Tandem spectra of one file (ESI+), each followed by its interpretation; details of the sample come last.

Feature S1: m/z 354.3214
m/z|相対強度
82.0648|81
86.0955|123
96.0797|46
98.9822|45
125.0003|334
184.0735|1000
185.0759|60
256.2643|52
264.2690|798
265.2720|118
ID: By mass alone: 86.0955 C5H12N+, 82.0648 C5H8N+. No confident formula. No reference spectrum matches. RT 440 s.

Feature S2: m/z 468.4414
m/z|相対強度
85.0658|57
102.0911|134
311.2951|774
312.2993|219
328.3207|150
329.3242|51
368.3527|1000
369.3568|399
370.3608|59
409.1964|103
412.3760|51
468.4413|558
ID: [M+H]+ of C29H57NO3; a weak lead is CCCCCCCCCCCCCCCCCC(=O)OCCN1C(C)(C)CC(O)CC1(C)C or something close to it. Class: Fatty Acyls. Confidence 0.63. RT 456 s.
Ranked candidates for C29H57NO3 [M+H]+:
  CCCCCCCCCCCCCCCCCC(=O)OCCN1C(C)(C)CC(O)CC1(C)C (63%)
  none of these (37%)
Fragment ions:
  468.4413 precursor
  368.3527 C23H46NO2+ (loss of C6H12O)
  328.3207 C20H42NO2+ (loss of C9H16O)
  311.2951 C20H39O2+ (loss of C9H19NO)
  102.0911 C5H12NO+
  85.0658 C5H9O+

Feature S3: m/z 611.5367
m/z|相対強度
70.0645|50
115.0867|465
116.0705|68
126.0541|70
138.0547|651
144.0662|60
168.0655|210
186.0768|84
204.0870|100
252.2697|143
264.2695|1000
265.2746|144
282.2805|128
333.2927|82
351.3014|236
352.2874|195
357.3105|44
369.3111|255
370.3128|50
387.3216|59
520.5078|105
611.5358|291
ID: Tentative composition C36H71N2O5+. Confidence 0.69. RT 538 s.
Ranked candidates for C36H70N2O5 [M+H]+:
  CCCCCCCCCCCCCC(CC(=O)NC(CCCN)C(=O)O)OC(=O)CCCCCCCCCCCC(C)C (in silico) (8%)
  CC(C)CCCCCCCCCCCC(=O)OC(CCCCCCCCCCC(C)C)CC(=O)NC(CCCN)C(=O)O (in silico) (6%)
  none of these (86%)
Fragment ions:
  611.5358 precursor
  520.5078 C34H66NO2+ (loss of C2H5NO3)
  387.3216 C21H43N2O4+
  369.3111 C21H41N2O3+
  357.3105 C20H41N2O3+
  351.3014 C21H39N2O2+
  282.2805 C18H36NO+
  264.2695 C18H34N+
  252.2697 C17H34N+
  204.0870 C8H14NO5+
  186.0768 C8H12NO4+
  168.0655 C8H10NO3+
  144.0662 C6H10NO3+
  138.0547 C7H8NO2+
  126.0541 C6H8NO2+
  116.0705 C5H10NO2+
  115.0867 C5H11N2O+
  70.0645 C4H8N+

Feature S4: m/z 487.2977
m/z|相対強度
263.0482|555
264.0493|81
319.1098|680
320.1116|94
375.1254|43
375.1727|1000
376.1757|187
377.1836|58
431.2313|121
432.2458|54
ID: Tentatively CC(C)(C)c1cc2c(c(C(C)(C)C)c1)OP(=O)(O)Oc1c(cc(C(C)(C)C)cc1C(C)(C)C)C2 (C29H43O4P, [M+H]+). Confidence 0.58. RT 459 s.
Ranked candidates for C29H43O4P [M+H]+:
  CC(C)(C)c1cc2c(c(C(C)(C)C)c1)OP(=O)(O)Oc1c(cc(C(C)(C)C)cc1C(C)(C)C)C2 (58%)
  none of these (42%)
Fragment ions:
  375.1727 C21H28O4P+ (loss of C8H16)
  319.1098 C17H20O4P+ (loss of C12H24)

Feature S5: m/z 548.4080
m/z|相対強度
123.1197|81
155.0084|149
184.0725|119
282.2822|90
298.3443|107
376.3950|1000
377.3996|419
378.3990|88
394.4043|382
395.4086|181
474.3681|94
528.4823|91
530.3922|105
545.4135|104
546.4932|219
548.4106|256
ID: Probably LPE O-24:2, C29H58NO6P, as [M+H]+. Confidence 0.79. RT 524 s.
Fragment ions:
  548.4106 precursor
  474.3681 C26H53NO4P+ (loss of C3H6O2)
  394.4043 C26H52NO+ (loss of C3H7O5P)
  376.3950 C26H50N+ (loss of C3H9O6P)
  184.0725 C5H15NO4P+

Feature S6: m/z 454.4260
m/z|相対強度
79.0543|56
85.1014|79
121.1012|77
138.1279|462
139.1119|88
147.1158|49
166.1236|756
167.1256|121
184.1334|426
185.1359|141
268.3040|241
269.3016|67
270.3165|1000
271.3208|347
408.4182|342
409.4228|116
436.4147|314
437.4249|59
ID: [M+H]+ of C28H55NO3; a weak lead is 10-(octadecylamino)-10-oxodecanoic acid, CCCCCCCCCCCCCCCCCCNC(=O)CCCCCCCCC(=O)O or something close to it. Confidence 0.69. RT 550 s.
Ranked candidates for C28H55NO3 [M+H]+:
  10-(octadecylamino)-10-oxodecanoic acid, CCCCCCCCCCCCCCCCCCNC(=O)CCCCCCCCC(=O)O (69%)
  none of these (31%)
Fragment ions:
  436.4147 C28H54NO2+ (loss of H2O)
  408.4182 C27H54NO+ (loss of CH2O2)
  270.3165 C18H40N+ (loss of C10H16O3)
  184.1334 C10H18NO2+
  166.1236 C10H16NO+
  139.1119 C9H15O+
  138.1279 C9H16N+
  121.1012 C9H13+
  85.1014 C6H13+
  79.0543 C6H7+

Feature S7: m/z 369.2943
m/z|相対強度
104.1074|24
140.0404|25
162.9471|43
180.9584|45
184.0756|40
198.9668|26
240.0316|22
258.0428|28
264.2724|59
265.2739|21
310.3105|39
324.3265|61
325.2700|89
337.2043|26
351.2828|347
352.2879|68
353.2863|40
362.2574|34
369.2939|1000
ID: Precursor loses H2O to 351.2828. By mass alone: 104.1074 C5H14NO+. No confident formula. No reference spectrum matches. RT 444 s.

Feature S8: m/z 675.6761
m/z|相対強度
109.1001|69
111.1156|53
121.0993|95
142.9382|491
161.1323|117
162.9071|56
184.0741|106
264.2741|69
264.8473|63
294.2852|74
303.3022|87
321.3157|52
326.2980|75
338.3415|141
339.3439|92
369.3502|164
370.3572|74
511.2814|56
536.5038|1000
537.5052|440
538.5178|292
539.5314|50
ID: Reads as inorganic or metal-containing ion. Confidence 0.80. RT 553 s.

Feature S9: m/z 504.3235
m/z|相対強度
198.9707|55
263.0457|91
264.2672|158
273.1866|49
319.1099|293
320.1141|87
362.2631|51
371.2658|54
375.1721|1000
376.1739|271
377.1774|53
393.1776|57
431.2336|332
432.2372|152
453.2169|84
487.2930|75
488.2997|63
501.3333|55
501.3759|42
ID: Tentatively CC(C)(C)c1cc2c(c(C(C)(C)C)c1)OP(=O)(O)Oc1c(cc(C(C)(C)C)cc1C(C)(C)C)C2 (C29H43O4P, [M+NH4]+). Confidence 0.58. RT 460 s.
Ranked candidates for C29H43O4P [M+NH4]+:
  CC(C)(C)c1cc2c(c(C(C)(C)C)c1)OP(=O)(O)Oc1c(cc(C(C)(C)C)cc1C(C)(C)C)C2 (58%)
  none of these (42%)
Fragment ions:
  431.2336 C25H36O4P+ (loss of C4H11N)
  375.1721 C21H28O4P+ (loss of C8H19N)
  319.1099 C17H20O4P+ (loss of C12H27N)
  264.2672 C18H34N+
  263.0457 C13H12O4P+

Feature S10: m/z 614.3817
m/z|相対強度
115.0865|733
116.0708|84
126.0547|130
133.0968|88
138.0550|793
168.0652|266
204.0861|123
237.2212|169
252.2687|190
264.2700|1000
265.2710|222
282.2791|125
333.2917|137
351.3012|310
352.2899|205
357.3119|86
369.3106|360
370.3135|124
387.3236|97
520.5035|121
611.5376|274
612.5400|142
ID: By mass alone: 133.0968 C5H13N2O2+, 116.0708 C5H10NO2+, 115.0865 C5H11N2O+. No confident formula. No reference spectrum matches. RT 539 s.

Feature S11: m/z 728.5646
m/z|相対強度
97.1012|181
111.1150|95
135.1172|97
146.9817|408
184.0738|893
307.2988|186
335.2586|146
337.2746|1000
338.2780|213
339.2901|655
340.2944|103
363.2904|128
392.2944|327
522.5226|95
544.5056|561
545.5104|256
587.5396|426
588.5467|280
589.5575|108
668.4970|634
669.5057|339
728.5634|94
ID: Ion formula C41H79NO7P+; adduct and structure open. A better scan would help confirm this. Confidence 0.92. RT 548 s.
Fragment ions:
  728.5634 precursor
  669.5057 C38H72NO6P+•
  589.5575 C39H73O3+ (loss of C2H6NO4P)
  588.5467 C35H75NO3P+ (loss of C6H4O4)
  587.5396 C39H71O3+ (loss of C2H8NO4P)
  522.5226 C34H68NO2+
  363.2904 C23H39O3+
  339.2901 C21H39O3+
  337.2746 C21H37O3+
  335.2586 C21H35O3+
  307.2988 C21H39O+
  184.0738 C5H15NO4P+
  135.1172 C10H15+
  97.1012 C7H13+

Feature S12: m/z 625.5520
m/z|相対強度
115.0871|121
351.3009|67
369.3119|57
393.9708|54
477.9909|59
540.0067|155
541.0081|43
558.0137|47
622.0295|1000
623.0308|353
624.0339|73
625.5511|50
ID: Ion formula C37H73N2O5+; adduct and structure open. Some main peaks are unassigned, so the spectrum may be mixed. RT 558 s.

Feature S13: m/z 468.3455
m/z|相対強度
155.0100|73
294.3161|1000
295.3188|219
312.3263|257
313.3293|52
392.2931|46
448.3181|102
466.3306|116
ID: Probably LPE O-18:0, C23H50NO6P, as [M+H]+. Confidence 0.89. RT 437 s.
Fragment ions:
  392.2931 C20H43NO4P+ (loss of C3H8O2)
  312.3263 C20H42NO+ (loss of C3H9O5P)
  294.3161 C20H40N+ (loss of C3H11O6P)
  155.0100 C3H8O5P+

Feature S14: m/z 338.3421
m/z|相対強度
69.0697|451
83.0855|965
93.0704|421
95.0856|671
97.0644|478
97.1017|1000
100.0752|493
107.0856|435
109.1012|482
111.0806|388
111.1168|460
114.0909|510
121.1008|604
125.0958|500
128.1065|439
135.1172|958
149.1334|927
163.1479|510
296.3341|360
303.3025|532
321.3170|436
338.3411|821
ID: C22H44NO+; most likely C22H43NO as [M+H]+. No structure assigned. Class: Fatty Acyls. Confidence 0.96. RT 551 s.
Fragment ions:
  338.3411 precursor
  321.3170 C22H41O+ (loss of NH3)
  163.1479 C12H19+ (loss of C10H25NO)
  149.1334 C11H17+ (loss of C11H27NO)
  135.1172 C10H15+
  128.1065 C7H14NO+
  125.0958 C8H13O+
  121.1008 C9H13+
  114.0909 C6H12NO+
  111.1168 C8H15+
  111.0806 C7H11O+
  109.1012 C8H13+
  107.0856 C8H11+
  100.0752 C5H10NO+
  97.1017 C7H13+
  97.0644 C6H9O+
  95.0856 C7H11+
  93.0704 C7H9+
  83.0855 C6H11+
  69.0697 C5H9+

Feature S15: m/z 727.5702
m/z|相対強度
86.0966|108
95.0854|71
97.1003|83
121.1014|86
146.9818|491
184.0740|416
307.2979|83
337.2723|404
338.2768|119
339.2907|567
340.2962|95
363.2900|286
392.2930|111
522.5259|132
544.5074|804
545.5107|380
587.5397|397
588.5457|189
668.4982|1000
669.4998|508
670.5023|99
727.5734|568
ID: C39H81N2NaO6P+; most likely C39H81N2O6P as [M+Na]+. No structure assigned. A better scan would help confirm this. Confidence 0.75. RT 544 s.
Fragment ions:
  727.5734 precursor
  668.4982 C36H72NNaO6P+ (loss of C3H9N)
  522.5259 C34H68NO2+
  146.9818 C2H5NaO4P+
  121.1014 C9H13+
  97.1003 C7H13+
  95.0854 C7H11+
  86.0966 C5H12N+

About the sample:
Organism: Homo sapiens
Acquired on: maXis
Time: time point 1
Extract: methanol
Material: saliva
Treatment: before tooth brushing
Data set: SEED - Saliva Metabolomics
